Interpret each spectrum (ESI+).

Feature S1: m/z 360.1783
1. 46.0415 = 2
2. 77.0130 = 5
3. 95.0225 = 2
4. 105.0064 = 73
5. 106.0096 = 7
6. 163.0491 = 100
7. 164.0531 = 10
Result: Best ion formula, uncertain: C20H26NO5+. This scan alone may not settle the call. RT = 13.1 min

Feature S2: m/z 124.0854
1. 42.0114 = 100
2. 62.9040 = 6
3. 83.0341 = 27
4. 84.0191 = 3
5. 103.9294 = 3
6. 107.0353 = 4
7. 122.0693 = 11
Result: Best ion formula, uncertain: C6H10N3+. This scan alone may not settle the call. RT = 13.1 min

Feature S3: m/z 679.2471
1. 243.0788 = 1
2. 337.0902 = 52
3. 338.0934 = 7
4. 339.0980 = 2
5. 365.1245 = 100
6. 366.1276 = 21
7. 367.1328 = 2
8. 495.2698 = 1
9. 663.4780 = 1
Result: Formula candidates: C33H44O13P+ 0.19. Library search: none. RT = 13.1 min

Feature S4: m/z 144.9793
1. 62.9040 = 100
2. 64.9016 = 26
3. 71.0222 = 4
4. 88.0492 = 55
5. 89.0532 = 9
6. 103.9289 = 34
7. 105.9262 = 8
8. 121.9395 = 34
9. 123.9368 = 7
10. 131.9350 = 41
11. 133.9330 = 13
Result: Reads as inorganic or metal-containing ion. RT = 13.3 min

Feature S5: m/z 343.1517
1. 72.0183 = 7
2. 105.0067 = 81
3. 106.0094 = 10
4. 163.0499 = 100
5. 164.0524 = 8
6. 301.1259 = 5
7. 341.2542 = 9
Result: Ion formula C20H23O5+; adduct and structure open. This scan alone may not settle the call. Some main peaks are unassigned, so the spectrum may be mixed. RT = 13.3 min

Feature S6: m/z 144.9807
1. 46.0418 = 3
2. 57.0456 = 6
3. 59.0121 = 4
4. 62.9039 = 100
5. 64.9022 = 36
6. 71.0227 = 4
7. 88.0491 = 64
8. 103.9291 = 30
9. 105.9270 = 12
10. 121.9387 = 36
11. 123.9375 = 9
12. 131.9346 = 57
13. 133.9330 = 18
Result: Reads as inorganic or metal-containing ion. RT = 13.4 min

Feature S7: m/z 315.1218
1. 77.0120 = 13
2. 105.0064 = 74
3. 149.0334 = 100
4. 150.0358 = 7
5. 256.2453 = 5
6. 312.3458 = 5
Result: Best ion formula, uncertain: C18H19O5+. This scan alone may not settle the call. Some main peaks are unassigned, so the spectrum may be mixed. RT = 14.3 min

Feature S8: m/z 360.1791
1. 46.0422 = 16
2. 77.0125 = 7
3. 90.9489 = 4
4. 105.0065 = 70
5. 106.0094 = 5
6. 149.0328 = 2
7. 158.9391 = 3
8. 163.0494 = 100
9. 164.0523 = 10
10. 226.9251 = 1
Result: Best ion formula, uncertain: C20H26NO5+. This scan alone may not settle the call. Some main peaks are unassigned, so the spectrum may be mixed. RT = 14.5 min

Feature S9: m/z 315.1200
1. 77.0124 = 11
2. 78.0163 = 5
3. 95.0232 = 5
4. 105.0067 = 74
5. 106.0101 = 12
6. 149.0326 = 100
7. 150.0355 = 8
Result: Ion formula C18H19O5+; adduct and structure open. This scan alone may not settle the call. Some main peaks are unassigned, so the spectrum may be mixed. RT = 14.6 min

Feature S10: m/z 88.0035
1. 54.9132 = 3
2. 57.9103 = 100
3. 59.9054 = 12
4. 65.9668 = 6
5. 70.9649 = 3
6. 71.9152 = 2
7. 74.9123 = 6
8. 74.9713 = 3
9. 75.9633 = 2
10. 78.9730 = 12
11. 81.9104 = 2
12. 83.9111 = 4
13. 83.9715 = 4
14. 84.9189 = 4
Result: Reads as inorganic or metal-containing ion. RT = 14.7 min

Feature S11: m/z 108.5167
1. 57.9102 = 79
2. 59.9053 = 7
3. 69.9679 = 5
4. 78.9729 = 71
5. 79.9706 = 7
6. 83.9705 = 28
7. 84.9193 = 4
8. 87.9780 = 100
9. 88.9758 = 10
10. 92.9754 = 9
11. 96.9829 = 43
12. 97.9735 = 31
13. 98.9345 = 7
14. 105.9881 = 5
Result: Reads as inorganic or metal-containing ion. RT = 14.7 min

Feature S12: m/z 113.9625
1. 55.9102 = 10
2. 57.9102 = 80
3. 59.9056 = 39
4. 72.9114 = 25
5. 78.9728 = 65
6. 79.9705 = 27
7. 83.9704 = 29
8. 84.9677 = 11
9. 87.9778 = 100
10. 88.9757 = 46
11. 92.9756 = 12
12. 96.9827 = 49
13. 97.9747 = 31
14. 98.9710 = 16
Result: Reads as inorganic or metal-containing ion. RT = 14.9 min

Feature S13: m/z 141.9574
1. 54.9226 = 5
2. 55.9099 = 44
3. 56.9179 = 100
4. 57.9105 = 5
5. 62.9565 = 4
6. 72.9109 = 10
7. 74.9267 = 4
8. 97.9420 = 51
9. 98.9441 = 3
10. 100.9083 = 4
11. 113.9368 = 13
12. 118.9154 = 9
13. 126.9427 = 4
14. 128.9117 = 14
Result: Reads as inorganic or metal-containing ion. RT = 15.0 min

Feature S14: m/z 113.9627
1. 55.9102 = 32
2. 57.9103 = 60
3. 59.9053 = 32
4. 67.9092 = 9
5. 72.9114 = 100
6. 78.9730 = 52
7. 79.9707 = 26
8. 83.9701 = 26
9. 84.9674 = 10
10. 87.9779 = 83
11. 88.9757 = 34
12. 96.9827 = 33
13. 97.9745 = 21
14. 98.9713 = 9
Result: Reads as inorganic or metal-containing ion. RT = 15.0 min

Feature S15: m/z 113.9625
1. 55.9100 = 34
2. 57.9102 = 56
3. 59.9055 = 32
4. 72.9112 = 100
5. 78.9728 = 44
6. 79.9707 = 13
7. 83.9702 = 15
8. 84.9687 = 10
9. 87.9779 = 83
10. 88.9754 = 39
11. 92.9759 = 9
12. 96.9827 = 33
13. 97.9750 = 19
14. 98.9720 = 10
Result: Reads as inorganic or metal-containing ion. RT = 15.1 min

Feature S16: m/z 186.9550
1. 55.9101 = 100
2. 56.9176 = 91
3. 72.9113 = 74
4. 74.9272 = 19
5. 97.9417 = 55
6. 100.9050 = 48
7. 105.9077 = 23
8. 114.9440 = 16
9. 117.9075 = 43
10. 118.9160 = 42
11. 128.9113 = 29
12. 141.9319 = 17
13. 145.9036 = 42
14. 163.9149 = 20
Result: Reads as inorganic or metal-containing ion. RT = 15.1 min

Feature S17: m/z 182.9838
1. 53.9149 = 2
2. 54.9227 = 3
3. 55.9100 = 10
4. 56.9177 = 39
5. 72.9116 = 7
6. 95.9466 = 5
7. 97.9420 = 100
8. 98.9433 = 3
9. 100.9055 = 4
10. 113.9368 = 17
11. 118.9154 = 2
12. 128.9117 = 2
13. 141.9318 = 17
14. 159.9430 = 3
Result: Reads as inorganic or metal-containing ion. RT = 15.1 min

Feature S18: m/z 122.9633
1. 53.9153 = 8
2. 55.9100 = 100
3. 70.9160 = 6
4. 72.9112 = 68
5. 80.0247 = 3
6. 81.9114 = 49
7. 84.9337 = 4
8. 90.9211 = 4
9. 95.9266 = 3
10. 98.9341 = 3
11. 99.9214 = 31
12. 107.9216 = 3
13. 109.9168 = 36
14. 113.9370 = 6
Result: Reads as inorganic or metal-containing ion. RT = 15.1 min

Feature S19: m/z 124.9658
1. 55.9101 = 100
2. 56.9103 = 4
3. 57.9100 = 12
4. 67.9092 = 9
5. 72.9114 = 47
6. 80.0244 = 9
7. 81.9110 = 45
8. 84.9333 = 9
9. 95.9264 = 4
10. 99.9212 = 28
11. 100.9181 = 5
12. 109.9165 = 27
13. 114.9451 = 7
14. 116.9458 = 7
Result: Reads as inorganic or metal-containing ion. RT = 15.3 min

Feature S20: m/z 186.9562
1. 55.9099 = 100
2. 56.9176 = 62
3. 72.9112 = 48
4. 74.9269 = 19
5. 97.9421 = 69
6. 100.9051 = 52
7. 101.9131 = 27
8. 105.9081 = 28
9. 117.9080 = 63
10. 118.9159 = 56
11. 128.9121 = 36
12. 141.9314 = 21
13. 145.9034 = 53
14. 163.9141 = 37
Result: Reads as inorganic or metal-containing ion. RT = 15.4 min

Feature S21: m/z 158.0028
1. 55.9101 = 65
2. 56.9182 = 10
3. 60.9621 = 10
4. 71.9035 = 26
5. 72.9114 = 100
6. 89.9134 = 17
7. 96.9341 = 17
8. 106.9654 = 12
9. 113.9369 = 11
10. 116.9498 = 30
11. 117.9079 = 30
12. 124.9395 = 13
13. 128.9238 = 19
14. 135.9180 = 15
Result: Reads as inorganic or metal-containing ion. RT = 15.8 min

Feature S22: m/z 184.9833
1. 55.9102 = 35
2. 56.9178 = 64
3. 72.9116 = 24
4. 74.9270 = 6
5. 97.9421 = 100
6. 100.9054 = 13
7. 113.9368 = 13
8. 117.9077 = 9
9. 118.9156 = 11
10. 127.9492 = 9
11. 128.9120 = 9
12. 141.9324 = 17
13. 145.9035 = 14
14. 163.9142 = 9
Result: Reads as inorganic or metal-containing ion. RT = 16.0 min

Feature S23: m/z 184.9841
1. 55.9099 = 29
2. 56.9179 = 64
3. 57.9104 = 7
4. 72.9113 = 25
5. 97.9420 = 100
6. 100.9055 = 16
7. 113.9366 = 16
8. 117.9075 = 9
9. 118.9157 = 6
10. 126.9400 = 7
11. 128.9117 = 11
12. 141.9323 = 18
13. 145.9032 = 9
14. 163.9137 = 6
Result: Reads as inorganic or metal-containing ion. RT = 16.2 min

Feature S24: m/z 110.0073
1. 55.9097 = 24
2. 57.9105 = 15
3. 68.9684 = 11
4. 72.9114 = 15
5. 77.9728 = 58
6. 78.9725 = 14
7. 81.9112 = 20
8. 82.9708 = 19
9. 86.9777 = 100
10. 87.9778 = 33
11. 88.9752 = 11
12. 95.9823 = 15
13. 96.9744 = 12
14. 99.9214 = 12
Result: Reads as inorganic or metal-containing ion. RT = 16.3 min

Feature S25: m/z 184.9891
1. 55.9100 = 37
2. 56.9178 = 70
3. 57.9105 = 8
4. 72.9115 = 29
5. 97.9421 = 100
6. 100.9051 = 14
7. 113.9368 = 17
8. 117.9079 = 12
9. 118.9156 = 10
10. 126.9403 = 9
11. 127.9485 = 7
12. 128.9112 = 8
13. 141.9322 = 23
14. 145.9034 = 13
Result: Reads as inorganic or metal-containing ion. RT = 16.3 min

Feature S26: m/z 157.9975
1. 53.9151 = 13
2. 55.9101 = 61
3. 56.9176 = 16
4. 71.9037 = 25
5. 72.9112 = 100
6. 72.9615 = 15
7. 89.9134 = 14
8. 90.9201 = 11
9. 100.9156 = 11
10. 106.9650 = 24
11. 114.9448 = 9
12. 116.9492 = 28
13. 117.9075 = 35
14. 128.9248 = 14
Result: Reads as inorganic or metal-containing ion. RT = 16.4 min

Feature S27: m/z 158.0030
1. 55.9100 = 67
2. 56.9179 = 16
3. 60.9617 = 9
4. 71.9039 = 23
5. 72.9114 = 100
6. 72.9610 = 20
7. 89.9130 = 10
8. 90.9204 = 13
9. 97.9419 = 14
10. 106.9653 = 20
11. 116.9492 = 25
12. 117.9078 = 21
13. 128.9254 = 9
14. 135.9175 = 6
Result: Reads as inorganic or metal-containing ion. RT = 16.5 min

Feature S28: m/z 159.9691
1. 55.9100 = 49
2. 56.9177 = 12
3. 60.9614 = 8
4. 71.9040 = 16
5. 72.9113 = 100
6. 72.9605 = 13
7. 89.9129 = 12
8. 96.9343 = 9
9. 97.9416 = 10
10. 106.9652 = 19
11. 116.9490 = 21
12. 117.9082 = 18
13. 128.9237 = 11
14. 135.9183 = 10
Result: Reads as inorganic or metal-containing ion. RT = 16.7 min

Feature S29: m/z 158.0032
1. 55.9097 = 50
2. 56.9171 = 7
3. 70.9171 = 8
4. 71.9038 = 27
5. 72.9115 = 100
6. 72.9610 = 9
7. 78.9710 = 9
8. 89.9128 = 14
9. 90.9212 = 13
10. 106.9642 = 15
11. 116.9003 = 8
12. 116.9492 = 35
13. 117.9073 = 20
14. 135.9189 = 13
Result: Reads as inorganic or metal-containing ion. RT = 17.1 min

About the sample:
Sample origin: Mus musculus
Acquired on: impact II
Method: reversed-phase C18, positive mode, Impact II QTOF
Title: Analysis of dietary 13C6 isotope tracing through untargeted metabolomics - Reversephasepositive part
MassIVE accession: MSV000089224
